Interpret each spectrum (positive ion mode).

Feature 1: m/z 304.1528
data = [(286.140,40,"C17H20NO3+"),(260.174,13),(258.144,19),(239.085,8),(234.148,15,"C14H20NO2+"),(230.080,100,"C13H12NO3+"),(192.100,10,"C11H14NO2+"),(188.139,22),(187.084,7),(181.079,6),(176.080,6),(171.066,12,"C8H11O4+"),(158.114,6),(154.070,7),(149.050,6),(143.081,8),(129.066,8),(128.056,7),(118.066,7),(116.073,16),(105.070,11,"C8H9+"),(86.099,7)]
Best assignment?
Tentative composition C17H22NO4+. A better scan would help confirm this. Estimated probability 0.87. RT = 3.1 min.
Structure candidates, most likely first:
  Hydromorphinol, CN1CCC23c4c5ccc(O)c4OC2C(O)CCC3(O)C1C5 as [M+H]+ (0.10)
  CCCCOC=c1cc2c(cc1CC)=C(O)C(C(=O)O)=CN2 as [M+H]+ (0.05)
  CCc1cc2c(cc1=COCC(C)C)NC=C(C(=O)O)C=2O as [M+H]+ (0.04)
  Balfourodinium, COC1=C2CC(C(C)(C)O)[O+]=C2N(C)c2c(OC)cccc21 as [M]+ (0.03)
  something else (0.78)

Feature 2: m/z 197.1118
data = [(191.960,4),(181.081,5),(178.107,3),(154.066,14,"C8H12NS+"),(150.117,16),(149.107,100,"C9H13N2+"),(141.137,9),(133.076,11,"C8H9N2+"),(123.093,70),(122.082,20),(109.072,8),(98.061,13),(80.049,4,"C5H6N+")]
What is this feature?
Tentative composition C10H17N2S+. Estimated probability 0.55. RT = 3.1 min

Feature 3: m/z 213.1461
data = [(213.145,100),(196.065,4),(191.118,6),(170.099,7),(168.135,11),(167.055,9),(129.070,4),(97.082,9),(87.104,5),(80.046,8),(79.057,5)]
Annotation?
Tentative composition C10H22NaO3+. This ion alone may not settle the call. RT = 3.1 min

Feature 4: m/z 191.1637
data = [(153.000,10),(148.114,8),(147.062,10),(133.065,8),(126.102,11),(120.080,8),(116.115,9),(115.112,100,"C7H15O+"),(109.034,13),(77.059,15,"C3H9O2+")]
Best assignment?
Ion C10H23O3+, likely [M+H]+ of C10H22O3; structure open. A better scan would help confirm this. Estimated probability 0.84. RT = 3.1 min.
Structure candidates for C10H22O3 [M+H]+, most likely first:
  1-(1-butoxypropan-2-yloxy)propan-2-ol, CCCCOCC(C)OCC(C)O (0.12)
  something else (0.88)

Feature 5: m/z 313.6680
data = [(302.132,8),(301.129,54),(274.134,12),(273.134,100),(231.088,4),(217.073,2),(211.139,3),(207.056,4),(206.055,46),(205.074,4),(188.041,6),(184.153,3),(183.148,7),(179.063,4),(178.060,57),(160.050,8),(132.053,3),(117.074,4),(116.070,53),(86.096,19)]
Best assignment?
Small ions: 86.096 C5H12N+. Possible markers: 86.096 (leucine or isoleucine immonium). RT = 3.1 min

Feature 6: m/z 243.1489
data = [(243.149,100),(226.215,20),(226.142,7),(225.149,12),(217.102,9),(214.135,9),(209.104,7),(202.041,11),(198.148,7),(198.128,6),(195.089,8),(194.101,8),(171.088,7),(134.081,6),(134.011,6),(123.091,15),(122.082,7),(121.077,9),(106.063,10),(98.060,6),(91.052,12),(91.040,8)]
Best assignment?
Tentative composition C15H19N2O+. A better scan would help confirm this. RT = 3.1 min

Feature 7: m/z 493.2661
data = [(493.266,27,"C24H37N4O7+ (precursor)"),(447.261,15,"C23H35N4O5+"),(377.192,4),(376.186,32,"C19H26N3O5+"),(349.196,6),(348.191,25),(280.135,15),(279.135,100,"C14H19N2O4+"),(269.151,28,"C18H21O2+"),(251.137,16,"C13H19N2O3+"),(235.145,5,"C18H19+"),(229.152,15,"C11H21N2O3+"),(224.150,7),(223.144,56,"C12H19N2O2+"),(215.139,13,"C10H19N2O3+"),(195.121,15),(194.118,86,"C11H16NO2+"),(156.076,6,"C6H10N3O2+"),(154.119,9),(138.055,4),(124.075,11,"C7H10NO+"),(116.072,4)]
Best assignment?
Ion C24H37N4O7+, likely [M+H]+ of C24H36N4O7; structure open. Estimated probability 0.86. RT = 3.1 min

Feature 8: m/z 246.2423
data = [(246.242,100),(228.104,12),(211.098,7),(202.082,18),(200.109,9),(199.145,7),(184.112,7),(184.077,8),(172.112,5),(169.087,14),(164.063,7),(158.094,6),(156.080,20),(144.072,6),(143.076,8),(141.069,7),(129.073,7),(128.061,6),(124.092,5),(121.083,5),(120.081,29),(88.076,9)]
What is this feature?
Tentative composition C14H32NO2+. A better scan would help confirm this. RT = 3.1 min

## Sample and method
Organism listed for the study: Escherichia coli
Mass spectrometer: maXis 4G
Preparation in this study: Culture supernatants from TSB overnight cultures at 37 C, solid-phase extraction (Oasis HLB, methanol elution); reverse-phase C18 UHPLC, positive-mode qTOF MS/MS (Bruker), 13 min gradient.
Extract: solid-phase extraction, methanol eluate
Material: culture supernatant
Medium: tryptic soy broth
Study: AMG Bloom Attack
